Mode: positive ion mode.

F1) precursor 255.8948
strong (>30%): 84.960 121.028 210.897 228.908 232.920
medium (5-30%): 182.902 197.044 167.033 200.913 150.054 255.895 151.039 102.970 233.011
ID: No confident match or formula. Observed at 1.8 min.

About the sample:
MS platform: q-exactive plus
Run type: standard
Data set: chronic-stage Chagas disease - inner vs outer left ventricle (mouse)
